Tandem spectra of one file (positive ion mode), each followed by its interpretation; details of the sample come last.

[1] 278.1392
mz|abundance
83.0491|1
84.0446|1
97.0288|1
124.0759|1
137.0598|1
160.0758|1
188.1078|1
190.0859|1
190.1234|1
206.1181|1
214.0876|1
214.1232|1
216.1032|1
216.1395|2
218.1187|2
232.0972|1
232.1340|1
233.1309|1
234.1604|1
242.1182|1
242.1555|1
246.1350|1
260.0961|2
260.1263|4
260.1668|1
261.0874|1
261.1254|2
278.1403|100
Fragment formulas: 218.1187 C13H16NO2+, 216.1395 C14H18NO+. Ion formula C15H20NO4+; adduct and structure open. Elutes at 65 s.

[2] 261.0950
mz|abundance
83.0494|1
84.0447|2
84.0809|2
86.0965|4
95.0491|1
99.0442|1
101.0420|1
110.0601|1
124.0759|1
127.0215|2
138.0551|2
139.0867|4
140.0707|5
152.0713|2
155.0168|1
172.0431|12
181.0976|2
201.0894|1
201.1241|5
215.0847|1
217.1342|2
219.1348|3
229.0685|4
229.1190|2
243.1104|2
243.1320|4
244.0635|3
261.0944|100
Mass differences fit CH4O to 229.0685. Low-mass fragments fit 140.0707 C7H10NO2+, 139.0867 C7H11N2O+, 86.0965 C5H12N+. Elutes at 59 s.

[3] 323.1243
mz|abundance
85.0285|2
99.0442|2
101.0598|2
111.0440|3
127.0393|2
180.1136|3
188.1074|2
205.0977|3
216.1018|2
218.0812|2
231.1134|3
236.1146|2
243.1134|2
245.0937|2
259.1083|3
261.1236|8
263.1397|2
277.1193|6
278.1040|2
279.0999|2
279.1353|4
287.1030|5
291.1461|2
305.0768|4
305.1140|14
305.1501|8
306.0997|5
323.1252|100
Likely formula C15H18N2O6 ([M+H]+, ion C15H19N2O6+). This scan alone may not settle the call. Elutes at 66 s.

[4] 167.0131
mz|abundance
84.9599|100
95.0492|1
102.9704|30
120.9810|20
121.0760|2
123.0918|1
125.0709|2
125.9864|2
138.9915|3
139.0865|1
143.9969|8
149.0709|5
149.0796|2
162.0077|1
Likely inorganic or metal-containing ion. Elutes at 57 s.

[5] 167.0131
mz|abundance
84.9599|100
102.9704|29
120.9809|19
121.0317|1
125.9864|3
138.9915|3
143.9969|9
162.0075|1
Likely inorganic or metal-containing ion. Elutes at 45 s.

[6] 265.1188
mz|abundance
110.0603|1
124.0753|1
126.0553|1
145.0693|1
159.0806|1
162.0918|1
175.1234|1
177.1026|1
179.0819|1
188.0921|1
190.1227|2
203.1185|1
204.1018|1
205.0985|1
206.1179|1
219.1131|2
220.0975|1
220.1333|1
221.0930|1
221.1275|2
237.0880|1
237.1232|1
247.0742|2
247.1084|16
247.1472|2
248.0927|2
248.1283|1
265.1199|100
Ion formula C13H17N2O4+; adduct and structure open. This scan alone may not settle the call. Elutes at 69 s.

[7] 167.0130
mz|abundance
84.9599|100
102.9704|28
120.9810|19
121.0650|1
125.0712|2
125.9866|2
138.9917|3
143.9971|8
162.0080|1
Likely inorganic or metal-containing ion. Elutes at 64 s.

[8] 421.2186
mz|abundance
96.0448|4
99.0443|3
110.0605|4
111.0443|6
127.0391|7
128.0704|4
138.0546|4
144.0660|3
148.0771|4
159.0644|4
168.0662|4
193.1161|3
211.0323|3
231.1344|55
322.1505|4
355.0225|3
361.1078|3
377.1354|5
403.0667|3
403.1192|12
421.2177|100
Tentative formulas, best first: C18H33N2O9+, score 0.30. Low-mass fragments fit 127.0391 C6H7O3+, 111.0443 C6H7O2+, 110.0605 C6H8NO+. Elutes at 68 s.

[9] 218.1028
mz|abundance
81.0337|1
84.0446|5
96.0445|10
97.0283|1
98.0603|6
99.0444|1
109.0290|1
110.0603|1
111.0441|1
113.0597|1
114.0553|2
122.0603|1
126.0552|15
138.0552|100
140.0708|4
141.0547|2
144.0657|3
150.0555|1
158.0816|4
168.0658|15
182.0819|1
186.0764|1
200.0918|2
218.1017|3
Main product ions: 138.0552 C7H8NO2+, 126.0552 C6H8NO2+. [M+H-H2O]+ of C9H17NO6; a weak lead is COC1C(CO)OC(O)C(NC(C)=O)C1O or something close to it. Likely class: Organooxygen compounds. Elutes at 48 s.
Structure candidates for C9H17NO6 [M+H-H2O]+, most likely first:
- COC1C(CO)OC(O)C(NC(C)=O)C1O: 0.16
- COC1C(O)C(CO)OC(O)C1NC(C)=O: 0.16
- COCC1OC(O)C(NC(C)=O)C(O)C1O: 0.09
- Methyl 2-acetamido-2-deoxy-glucopyranoside, COC1OC(CO)C(O)C(O)C1NC(C)=O: 0.07
- not listed: 0.52

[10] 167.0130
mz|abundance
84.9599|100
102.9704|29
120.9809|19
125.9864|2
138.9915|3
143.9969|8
Likely inorganic or metal-containing ion. Elutes at 50 s.

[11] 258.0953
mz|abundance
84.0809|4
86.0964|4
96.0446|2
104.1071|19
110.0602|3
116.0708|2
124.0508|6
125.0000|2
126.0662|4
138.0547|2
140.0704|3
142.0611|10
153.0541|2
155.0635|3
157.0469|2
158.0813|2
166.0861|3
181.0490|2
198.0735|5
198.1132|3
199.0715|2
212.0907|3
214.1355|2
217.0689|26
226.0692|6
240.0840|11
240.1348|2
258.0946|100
Tentative composition C9H17NNaO6+. This ion alone may not settle the call. Elutes at 51 s.

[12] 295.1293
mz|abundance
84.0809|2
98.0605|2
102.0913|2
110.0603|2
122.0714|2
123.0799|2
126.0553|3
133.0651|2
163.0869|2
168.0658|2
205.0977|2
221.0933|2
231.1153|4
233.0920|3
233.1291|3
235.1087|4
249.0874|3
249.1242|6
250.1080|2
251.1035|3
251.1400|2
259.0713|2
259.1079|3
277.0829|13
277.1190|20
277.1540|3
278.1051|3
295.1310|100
Mass differences fit H2O to 277.1190, 2 H2O to 259.1079, CH2O2 to 249.1242, C2H4O2 to 235.1087. Low-mass fragments fit 168.0658 C8H10NO3+, 126.0553 C6H8NO2+, 122.0714 C6H8N3+. Elutes at 67 s.

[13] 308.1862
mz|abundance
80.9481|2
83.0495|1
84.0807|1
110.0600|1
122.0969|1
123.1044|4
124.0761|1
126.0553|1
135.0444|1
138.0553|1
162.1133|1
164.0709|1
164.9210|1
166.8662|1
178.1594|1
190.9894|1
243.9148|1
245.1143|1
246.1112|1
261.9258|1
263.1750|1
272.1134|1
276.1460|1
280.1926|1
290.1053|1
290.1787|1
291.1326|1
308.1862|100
Fragments: 178.1594 C12H20N+, 138.0553 C7H8NO2+, 126.0553 C6H8NO2+, 122.0969 C8H12N+. Tentative composition C17H26NO4+. Elutes at 44 s.

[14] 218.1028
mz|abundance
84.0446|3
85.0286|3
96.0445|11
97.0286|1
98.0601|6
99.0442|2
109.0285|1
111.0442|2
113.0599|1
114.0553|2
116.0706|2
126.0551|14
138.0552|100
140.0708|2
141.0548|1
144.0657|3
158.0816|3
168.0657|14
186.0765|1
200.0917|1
Main product ions: 168.0657 C8H10NO3+, 138.0552 C7H8NO2+, 126.0551 C6H8NO2+. [M+H-H2O]+ of C9H17NO6; a weak lead is COC1C(CO)OC(O)C(NC(C)=O)C1O or something close to it. Likely class: Organooxygen compounds. Elutes at 43 s.
Structure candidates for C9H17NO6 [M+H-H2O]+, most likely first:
- COC1C(CO)OC(O)C(NC(C)=O)C1O: 0.16
- COC1C(O)C(CO)OC(O)C1NC(C)=O: 0.16
- COCC1OC(O)C(NC(C)=O)C(O)C1O: 0.09
- Methyl 2-acetamido-2-deoxy-glucopyranoside, COC1OC(CO)C(O)C(O)C1NC(C)=O: 0.07
- not listed: 0.52

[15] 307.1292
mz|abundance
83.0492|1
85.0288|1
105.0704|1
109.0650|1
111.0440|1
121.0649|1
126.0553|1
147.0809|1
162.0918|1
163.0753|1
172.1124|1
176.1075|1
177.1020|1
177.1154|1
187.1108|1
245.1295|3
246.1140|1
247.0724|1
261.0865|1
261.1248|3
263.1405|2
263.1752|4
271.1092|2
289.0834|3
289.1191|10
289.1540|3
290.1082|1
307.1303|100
Assigned ions: 289.1191 C15H17N2O4+, 261.0865 C13H13N2O4+, 245.1295 C14H17N2O2+, 177.1020 C10H13N2O+, 162.0918 C10H12NO+, 111.0440 C6H7O2+. Ion formula C15H19N2O5+; adduct and structure open. Elutes at 68 s.

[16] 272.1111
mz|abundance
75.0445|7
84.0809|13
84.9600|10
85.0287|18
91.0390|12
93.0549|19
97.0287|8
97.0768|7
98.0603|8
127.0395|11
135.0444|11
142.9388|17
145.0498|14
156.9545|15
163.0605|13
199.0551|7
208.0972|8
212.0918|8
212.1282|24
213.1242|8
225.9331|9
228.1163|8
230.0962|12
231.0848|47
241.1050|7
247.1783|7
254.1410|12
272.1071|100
Low-mass fragments fit 145.0498 C6H9O4+, 93.0549 C3H9O3+, 85.0287 C4H5O2+. Elutes at 44 s.

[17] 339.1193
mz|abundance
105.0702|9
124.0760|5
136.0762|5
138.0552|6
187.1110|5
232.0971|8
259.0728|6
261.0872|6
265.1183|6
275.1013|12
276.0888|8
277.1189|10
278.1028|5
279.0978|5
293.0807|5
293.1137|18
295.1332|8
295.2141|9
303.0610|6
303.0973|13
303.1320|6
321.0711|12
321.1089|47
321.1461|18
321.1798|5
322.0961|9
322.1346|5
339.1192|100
Likely formula C15H18N2O7 ([M+H]+, ion C15H19N2O7+). Elutes at 69 s.

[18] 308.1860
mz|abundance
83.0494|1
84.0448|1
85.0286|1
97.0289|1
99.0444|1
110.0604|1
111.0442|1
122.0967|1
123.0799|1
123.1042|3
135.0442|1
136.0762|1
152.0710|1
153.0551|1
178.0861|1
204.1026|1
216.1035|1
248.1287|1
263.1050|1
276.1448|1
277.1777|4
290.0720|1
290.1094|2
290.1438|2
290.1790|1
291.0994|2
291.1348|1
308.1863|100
Fragments: 178.0861 C10H12NO2+, 123.0799 C8H11O+, 110.0604 C6H8NO+. Tentative composition C17H26NO4+. Elutes at 64 s.

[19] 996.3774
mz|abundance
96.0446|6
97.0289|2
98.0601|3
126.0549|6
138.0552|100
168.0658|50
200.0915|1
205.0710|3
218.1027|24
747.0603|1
Assigned ions: 218.1027 C9H16NO5+, 168.0658 C8H10NO3+, 138.0552 C7H8NO2+, 126.0549 C6H8NO2+. Tentative composition C39H66NO28+. Likely class: Organooxygen compounds. Elutes at 69 s.

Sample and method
Source given for the study: environmental samples
Mass spectrometer: Q Exactive
Material: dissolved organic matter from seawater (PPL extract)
Extract: solid phase extraction (PPL), methanol
Method: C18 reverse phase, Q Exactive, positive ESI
Setting: Station M
Study: Lab ETNP 2017 and 2018
Accession: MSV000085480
